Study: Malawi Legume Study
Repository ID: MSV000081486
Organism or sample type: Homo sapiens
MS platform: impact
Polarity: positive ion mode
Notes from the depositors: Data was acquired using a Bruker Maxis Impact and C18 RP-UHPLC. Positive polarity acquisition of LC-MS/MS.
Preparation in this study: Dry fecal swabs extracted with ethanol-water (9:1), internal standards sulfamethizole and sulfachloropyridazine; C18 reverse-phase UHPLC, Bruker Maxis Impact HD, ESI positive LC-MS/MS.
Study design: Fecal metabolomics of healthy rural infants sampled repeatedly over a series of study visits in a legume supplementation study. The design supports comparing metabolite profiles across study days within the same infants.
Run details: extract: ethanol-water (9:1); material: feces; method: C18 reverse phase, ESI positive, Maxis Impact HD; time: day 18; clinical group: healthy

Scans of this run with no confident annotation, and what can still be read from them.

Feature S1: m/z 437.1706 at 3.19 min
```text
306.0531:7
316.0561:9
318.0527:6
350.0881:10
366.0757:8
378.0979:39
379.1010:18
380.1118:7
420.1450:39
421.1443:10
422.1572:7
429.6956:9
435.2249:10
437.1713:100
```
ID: Ion formula probably C24H25N2O6+. This scan alone may not settle the call.
Peak formulas, by exact mass: m/z 378.0979 C21H16NO6+ (C3H9N lost); m/z 380.1118 C21H18NO6+ (C3H7N lost); m/z 420.1450 C24H22NO6+ (NH3 lost); m/z 437.1713 precursor

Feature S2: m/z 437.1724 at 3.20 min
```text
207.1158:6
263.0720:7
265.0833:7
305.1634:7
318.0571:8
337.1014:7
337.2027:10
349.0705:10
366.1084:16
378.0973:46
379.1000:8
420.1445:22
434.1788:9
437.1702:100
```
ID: Ion formula probably C24H25N2O6+. This scan alone may not settle the call.

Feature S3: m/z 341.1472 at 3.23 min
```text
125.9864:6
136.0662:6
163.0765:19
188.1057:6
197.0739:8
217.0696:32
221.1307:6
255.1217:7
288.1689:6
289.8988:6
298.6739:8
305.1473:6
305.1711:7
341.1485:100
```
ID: Ion formula probably C17H22N2NaO4+. This scan alone may not settle the call.

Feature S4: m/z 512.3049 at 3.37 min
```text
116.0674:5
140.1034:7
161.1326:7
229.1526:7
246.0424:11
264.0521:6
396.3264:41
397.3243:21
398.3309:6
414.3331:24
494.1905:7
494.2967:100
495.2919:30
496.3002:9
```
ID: Ion formula probably C27H46NO6S+. This scan alone may not settle the call.

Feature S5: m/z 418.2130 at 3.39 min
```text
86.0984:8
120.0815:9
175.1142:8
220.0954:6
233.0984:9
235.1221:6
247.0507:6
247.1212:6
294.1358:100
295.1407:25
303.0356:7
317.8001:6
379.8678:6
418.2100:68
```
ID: Ion formula probably C25H28N3O3+. This scan alone may not settle the call.
Peak formulas, by exact mass: m/z 120.0815 C8H10N+; m/z 220.0954 C12H14NO3+; m/z 235.1221 C16H15N2+; m/z 247.1212 C17H15N2+; m/z 418.2100 precursor
Structure candidates, most likely first: 0.09 Milveterol, O=CNc1cc(C(O)CNCCc2ccc(NCC(O)c3ccccc3)cc2)ccc1O as [M+H-H2O]+; 0.03 CCc1cc(C(=O)OOCc2ccccc2)c(C)nc1-c1ccc2c(ccn2C)c1 as [M+NH4]+; 0.88 none of these

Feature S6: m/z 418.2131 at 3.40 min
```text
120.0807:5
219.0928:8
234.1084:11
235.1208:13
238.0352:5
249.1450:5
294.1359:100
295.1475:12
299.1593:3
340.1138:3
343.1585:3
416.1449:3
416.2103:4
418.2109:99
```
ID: Ion C25H28N3O3+, likely [M+H]+ of C25H27N3O3; structure open. This scan alone may not settle the call.
Peak formulas, by exact mass: m/z 120.0807 C8H10N+; m/z 235.1208 C16H15N2+; m/z 295.1475 C23H19+; m/z 418.2109 precursor

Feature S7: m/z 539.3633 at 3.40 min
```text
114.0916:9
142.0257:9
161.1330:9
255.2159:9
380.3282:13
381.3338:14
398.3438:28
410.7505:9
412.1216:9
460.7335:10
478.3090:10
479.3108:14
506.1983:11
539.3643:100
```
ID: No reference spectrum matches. No formula scored well. Losses from the precursor: C2H8NO4P to 398.3438. Small ions: 161.1330 C12H17+, 114.0916 C6H12NO+.

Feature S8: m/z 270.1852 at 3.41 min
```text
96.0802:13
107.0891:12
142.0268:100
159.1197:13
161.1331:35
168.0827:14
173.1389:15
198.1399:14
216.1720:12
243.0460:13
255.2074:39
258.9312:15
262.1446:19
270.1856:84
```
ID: Ion formula probably C18H24NO+. Some main peaks are unassigned, so the spectrum may be mixed.

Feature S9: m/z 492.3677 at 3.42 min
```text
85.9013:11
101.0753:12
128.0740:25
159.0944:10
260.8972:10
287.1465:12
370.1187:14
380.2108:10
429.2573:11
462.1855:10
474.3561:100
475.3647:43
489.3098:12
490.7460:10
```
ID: Ion formula probably C29H50NO5+.
Peak formulas, by exact mass: m/z 474.3561 C29H48NO4+ (H2O lost)

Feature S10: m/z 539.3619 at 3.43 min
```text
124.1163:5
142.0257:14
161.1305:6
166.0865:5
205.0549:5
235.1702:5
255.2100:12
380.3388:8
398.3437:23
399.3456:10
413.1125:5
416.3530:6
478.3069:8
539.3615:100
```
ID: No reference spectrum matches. No formula scored well. Losses from the precursor: C2H8NO4P to 398.3437.

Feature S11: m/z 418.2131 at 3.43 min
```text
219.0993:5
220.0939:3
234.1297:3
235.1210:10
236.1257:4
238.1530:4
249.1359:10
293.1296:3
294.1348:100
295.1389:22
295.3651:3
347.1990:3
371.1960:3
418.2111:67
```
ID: Ion C25H28N3O3+, likely [M+H]+ of C25H27N3O3; structure open. This scan alone may not settle the call.
Peak formulas, by exact mass: m/z 235.1210 C16H15N2+; m/z 418.2111 precursor
Structure candidates, most likely first: 0.07 Milveterol, O=CNc1cc(C(O)CNCCc2ccc(NCC(O)c3ccccc3)cc2)ccc1O as [M+H-H2O]+; 0.05 CCc1cc(C(=O)OOCc2ccccc2)c(C)nc1-c1ccc2c(ccn2C)c1 as [M+NH4]+; 0.88 none of these

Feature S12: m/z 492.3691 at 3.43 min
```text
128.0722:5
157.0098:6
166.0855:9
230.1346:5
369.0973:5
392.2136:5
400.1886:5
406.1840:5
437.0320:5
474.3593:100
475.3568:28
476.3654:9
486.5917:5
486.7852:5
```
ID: Ion formula probably C29H50NO5+.
Peak formulas, by exact mass: m/z 166.0855 C9H12NO2+; m/z 474.3593 C29H48NO4+ (H2O lost)

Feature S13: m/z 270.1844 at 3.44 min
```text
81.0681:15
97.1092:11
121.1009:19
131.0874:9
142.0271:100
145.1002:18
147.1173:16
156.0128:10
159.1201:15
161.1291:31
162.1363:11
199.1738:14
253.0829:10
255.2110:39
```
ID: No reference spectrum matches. No formula scored well. Small ions: 147.1173 C11H15+, 121.1009 C9H13+.

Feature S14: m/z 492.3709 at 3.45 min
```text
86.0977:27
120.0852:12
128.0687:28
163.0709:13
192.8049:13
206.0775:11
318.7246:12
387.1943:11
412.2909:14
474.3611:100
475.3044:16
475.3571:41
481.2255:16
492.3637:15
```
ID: Ion formula probably C29H50NO5+. This scan alone may not settle the call.

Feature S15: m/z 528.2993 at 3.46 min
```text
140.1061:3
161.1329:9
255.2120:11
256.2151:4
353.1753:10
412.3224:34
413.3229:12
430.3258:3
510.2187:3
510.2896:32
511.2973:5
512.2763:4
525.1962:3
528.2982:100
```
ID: Ion C27H46NO7S+, likely [M+H]+ of C27H45NO7S; structure open.
Peak formulas, by exact mass: m/z 140.1061 C8H14NO+; m/z 161.1329 C12H17+; m/z 255.2120 C16H31S+; m/z 353.1753 C19H29O4S+; m/z 412.3224 C24H46NO2S+; m/z 510.2896 C27H44NO6S+ (H2O lost); m/z 528.2982 precursor
